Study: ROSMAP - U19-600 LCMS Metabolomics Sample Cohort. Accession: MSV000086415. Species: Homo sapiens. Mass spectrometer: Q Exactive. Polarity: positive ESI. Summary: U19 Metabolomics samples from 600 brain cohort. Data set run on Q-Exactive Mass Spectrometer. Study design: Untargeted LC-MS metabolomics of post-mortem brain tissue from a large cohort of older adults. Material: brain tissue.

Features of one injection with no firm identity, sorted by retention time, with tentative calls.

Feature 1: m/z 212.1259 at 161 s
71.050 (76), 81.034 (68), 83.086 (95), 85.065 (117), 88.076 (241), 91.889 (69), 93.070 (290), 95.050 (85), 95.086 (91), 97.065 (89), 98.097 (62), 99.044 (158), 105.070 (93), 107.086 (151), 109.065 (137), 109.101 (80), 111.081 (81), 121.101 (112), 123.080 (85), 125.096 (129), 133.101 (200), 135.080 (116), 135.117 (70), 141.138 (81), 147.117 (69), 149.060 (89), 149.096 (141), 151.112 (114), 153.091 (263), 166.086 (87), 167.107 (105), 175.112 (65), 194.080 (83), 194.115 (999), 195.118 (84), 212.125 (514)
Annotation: Mass differences fit H2O to 194.115. By mass alone: 98.097 C6H12N+, 88.076 C4H10NO+, 85.065 C5H9O+, 83.086 C6H11+, 71.050 C4H7O+. Ranked ion formulas (unconfirmed): C9H19NNaO3+ 0.14. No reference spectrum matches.

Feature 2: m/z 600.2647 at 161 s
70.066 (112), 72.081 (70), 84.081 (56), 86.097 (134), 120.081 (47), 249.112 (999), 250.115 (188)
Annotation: [M+NH4]+ of C28H38O13; a weak lead is Lyoniresinol 9'-glucoside, COc1cc(C2c3c(cc(OC)c(O)c3OC)CC(CO)C2COC2OC(CO)C(O)C(O)C2O)cc(OC)c1O or something close to it. (p = 0.66).
Chance of each structure for C28H38O13 [M+NH4]+: 66% Lyoniresinol 9'-glucoside, COc1cc(C2c3c(cc(OC)c(O)c3OC)CC(CO)C2COC2OC(CO)C(O)C(O)C2O)cc(OC)c1O; 3% Lyoniresinol 9-glucoside, COc1cc(C2c3c(cc(OC)c(O)c3OC)CC(COC3OC(CO)C(O)C(O)C3O)C2CO)cc(OC)c1O; 3% COc1cc(C2c3c(cc(OC)c(OC)c3O)CC(CO)C2COC2OC(CO)C(O)C(O)C2O)cc(OC)c1O; 28% not listed
Assigned peaks: 249.112 = C14H17O4+

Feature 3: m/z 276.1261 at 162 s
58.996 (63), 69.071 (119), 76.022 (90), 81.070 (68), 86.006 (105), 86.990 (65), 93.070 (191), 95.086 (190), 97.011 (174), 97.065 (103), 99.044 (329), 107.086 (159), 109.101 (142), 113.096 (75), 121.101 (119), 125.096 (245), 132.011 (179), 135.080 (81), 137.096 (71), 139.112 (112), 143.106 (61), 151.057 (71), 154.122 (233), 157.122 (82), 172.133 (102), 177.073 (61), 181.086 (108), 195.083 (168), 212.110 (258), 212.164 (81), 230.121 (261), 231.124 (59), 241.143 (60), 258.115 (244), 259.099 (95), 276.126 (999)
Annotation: Tentatively 2-(7-carboxyheptyl)-1,3-thiazolidine-4-carboxylic acid, O=C(O)CCCCCCCC1NC(C(=O)O)CS1 (C12H21NO4S, [M+H]+). Class: Carboxylic acids and derivatives. (p = 0.55).
Chance of each structure for C12H21NO4S [M+H]+: 55% 2-(7-carboxyheptyl)-1,3-thiazolidine-4-carboxylic acid, O=C(O)CCCCCCCC1NC(C(=O)O)CS1; 45% not listed
Assigned peaks: 58.996 = C2H3S+; 69.071 = C5H9+; 76.022 = C2H6NS+; 81.070 = C6H9+ (C6H13NO4S lost); 86.006 = C3H4NS+ (C9H18O4 lost); 86.990 = C3H3OS+ (C9H19NO3 lost); 93.070 = C7H9+ (C5H13NO4S lost); 95.086 = C7H11+ (C5H11NO4S lost); 97.011 = C5H5S+ (C7H17NO4 lost); 97.065 = C6H9O+ (C6H13NO3S lost); 99.044 = C5H7O2+ (C7H15NO2S lost); 107.086 = C8H11+ (C4H11NO4S lost); 109.101 = C8H13+ (C4H9NO4S lost); 113.096 = C7H13O+ (C5H9NO3S lost); 121.101 = C9H13+ (C3H9NO4S lost); 125.096 = C8H13O+ (C4H9NO3S lost); 132.011 = C4H6NO2S+ (C8H16O2 lost); 135.080 = C9H11O+ (C3H11NO3S lost); 137.096 = C9H13O+ (C3H9NO3S lost); 139.112 = C9H15O+ (C3H7NO3S lost); 143.106 = C8H15O2+ (C4H7NO2S lost); 151.057 = C9H11S+ (C3H11NO4 lost); 154.122 = C9H16NO+ (C3H6O3S lost); 157.122 = C9H17O2+ (C3H5NO2S lost); 172.133 = C9H18NO2+ (C3H4O2S lost); 177.073 = C11H13S+ (CH9NO4 lost); 181.086 = C10H13O3+ (C2H9NOS lost); 195.083 = C11H15OS+ (CH7NO3 lost); 212.110 = C11H18NOS+ (CH2O2 + H2O lost); 212.164 = C12H22NO2+ (O2S lost); 230.121 = C11H20NO2S+ (CH2O2 lost); 258.115 = C12H20NO3S+ (H2O lost); 276.126 = C12H22NO4S+ (precursor)

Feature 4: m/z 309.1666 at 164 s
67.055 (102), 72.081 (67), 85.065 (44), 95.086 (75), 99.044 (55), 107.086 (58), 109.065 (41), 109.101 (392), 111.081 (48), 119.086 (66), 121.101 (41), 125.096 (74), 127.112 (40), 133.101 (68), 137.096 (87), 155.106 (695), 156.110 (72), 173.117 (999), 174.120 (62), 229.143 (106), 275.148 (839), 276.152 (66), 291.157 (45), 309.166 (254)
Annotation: Tentative composition C15H26NaO5+. This ion alone may not settle the call. (p = 0.88).
Assigned peaks: 67.055 = C5H7+; 85.065 = C5H9O+; 95.086 = C7H11+; 99.044 = C5H7O2+; 107.086 = C8H11+; 109.065 = C7H9O+; 109.101 = C8H13+; 111.081 = C7H11O+ (C8H15NaO4 lost); 119.086 = C9H11+ (C6H15NaO5 lost); 121.101 = C9H13+ (C6H13NaO5 lost); 125.096 = C8H13O+ (C7H13NaO4 lost); 127.112 = C8H15O+ (C7H11NaO4 lost); 133.101 = C10H13+ (C5H13NaO5 lost); 137.096 = C9H13O+ (C6H13NaO4 lost); 155.106 = C9H15O2+ (C6H11NaO3 lost); 173.117 = C9H17O3+ (C6H9NaO2 lost); 291.157 = C15H24NaO4+ (H2O lost); 309.166 = C15H26NaO5+ (precursor)

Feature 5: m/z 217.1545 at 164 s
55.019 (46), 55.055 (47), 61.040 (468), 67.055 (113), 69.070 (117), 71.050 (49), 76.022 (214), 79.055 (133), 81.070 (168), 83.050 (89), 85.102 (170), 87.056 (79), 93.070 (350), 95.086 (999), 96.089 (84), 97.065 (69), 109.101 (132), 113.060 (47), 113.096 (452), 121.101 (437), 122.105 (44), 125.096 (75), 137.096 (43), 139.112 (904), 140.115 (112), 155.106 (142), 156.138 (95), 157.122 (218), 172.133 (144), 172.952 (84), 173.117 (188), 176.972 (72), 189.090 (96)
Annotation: Ion C10H21N2O3+, likely [M+H]+ of C10H20N2O3; structure open. This scan alone may not settle the call. (p = 0.74).
Assigned peaks: 55.019 = C3H3O+ (C7H18N2O2 lost); 55.055 = C4H7+ (C6H14N2O3 lost); 67.055 = C5H7+ (C5H14N2O3 lost); 69.070 = C5H9+ (C5H12N2O3 lost); 71.050 = C4H7O+ (C6H14N2O2 lost); 79.055 = C6H7+ (C4H14N2O3 lost); 81.070 = C6H9+ (C4H12N2O3 lost); 83.050 = C5H7O+ (C5H14N2O2 lost); 85.102 = C6H13+ (C4H8N2O3 lost); 87.056 = C3H7N2O+ (C7H14O2 lost); 93.070 = C7H9+ (C3H12N2O3 lost); 95.086 = C7H11+ (C3H10N2O3 lost); 97.065 = C6H9O+ (C4H12N2O2 lost); 109.101 = C8H13+ (C2H8N2O3 lost); 113.060 = C6H9O2+ (C4H12N2O lost); 113.096 = C7H13O+ (C3H8N2O2 lost); 121.101 = C9H13+ (CH8N2O3 lost); 125.096 = C8H13O+ (C2H8N2O2 lost); 137.096 = C9H13O+ (CH8N2O2 lost); 139.112 = C9H15O+ (CH6N2O2 lost); 155.106 = C9H15O2+ (CH6N2O lost); 156.138 = C9H18NO+ (CH3NO2 lost); 157.122 = C9H17O2+ (CH4N2O lost); 172.133 = C9H18NO2+ (CH3NO lost); 173.117 = C9H17O3+ (CH4N2 lost)

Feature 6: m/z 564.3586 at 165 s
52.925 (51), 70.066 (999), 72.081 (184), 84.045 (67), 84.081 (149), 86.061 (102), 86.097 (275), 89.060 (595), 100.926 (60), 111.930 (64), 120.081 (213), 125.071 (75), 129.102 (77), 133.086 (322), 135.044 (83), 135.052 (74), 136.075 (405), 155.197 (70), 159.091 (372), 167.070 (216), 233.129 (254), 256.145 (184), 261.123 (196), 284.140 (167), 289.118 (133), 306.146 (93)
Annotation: Ion formula C24H54NO13+; adduct and structure open. This scan alone may not settle the call. (p = 0.95).
Assigned peaks: 89.060 = C4H9O2+; 133.086 = C6H13O3+; 135.044 = C8H7O2+; 167.070 = C9H11O3+

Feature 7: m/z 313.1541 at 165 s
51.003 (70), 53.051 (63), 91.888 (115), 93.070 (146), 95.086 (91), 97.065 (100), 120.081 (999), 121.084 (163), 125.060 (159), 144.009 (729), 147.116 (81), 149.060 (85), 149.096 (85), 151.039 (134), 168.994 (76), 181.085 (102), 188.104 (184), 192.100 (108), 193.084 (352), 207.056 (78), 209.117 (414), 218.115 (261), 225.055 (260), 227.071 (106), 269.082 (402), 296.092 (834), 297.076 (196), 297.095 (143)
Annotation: Ion C18H21N2O3+, likely [M+H]+ of C18H20N2O3; structure open. (p = 0.75).
Chance of each structure for C18H20N2O3 [M+H]+: 25% Phe-Phe, NC(Cc1ccccc1)C(=O)NC(Cc1ccccc1)C(=O)O; 75% not listed
Assigned peaks: 93.070 = C7H9+; 95.086 = C7H11+; 97.065 = C6H9O+; 120.081 = C8H10N+ (C10H11NO3 lost); 125.060 = C7H9O2+ (C11H12N2O lost); 147.116 = C11H15+ (C7H6N2O3 lost); 149.060 = C9H9O2+ (C9H12N2O lost); 149.096 = C10H13O+ (C8H8N2O2 lost); 151.039 = C8H7O3+ (C10H14N2 lost); 209.117 = C12H17O3+ (C6H4N2 lost); 225.055 = C14H9O3+ (C4H12N2 lost); 227.071 = C14H11O3+ (C4H10N2 lost)

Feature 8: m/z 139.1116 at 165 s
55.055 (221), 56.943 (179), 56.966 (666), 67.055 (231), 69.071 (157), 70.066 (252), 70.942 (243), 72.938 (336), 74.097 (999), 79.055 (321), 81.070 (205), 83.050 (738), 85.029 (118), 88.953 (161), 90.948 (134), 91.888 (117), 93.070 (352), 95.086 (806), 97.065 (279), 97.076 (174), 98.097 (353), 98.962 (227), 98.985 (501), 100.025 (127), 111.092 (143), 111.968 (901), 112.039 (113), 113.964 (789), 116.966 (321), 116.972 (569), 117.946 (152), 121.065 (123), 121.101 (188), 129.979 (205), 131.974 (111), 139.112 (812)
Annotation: Mass differences fit H2O to 121.101, C3H6 to 97.065, C2H6O to 93.070, C4H8 to 83.050. By mass alone: 121.101 C9H13+, 111.092 C6H11N2+, 98.097 C6H12N+, 97.076 C5H9N2+, 97.065 C6H9O+, 95.086 C7H11+, 93.070 C7H9+, 83.050 C5H7O+, 81.070 C6H9+, 79.055 C6H7+. No formula scored well. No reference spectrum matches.
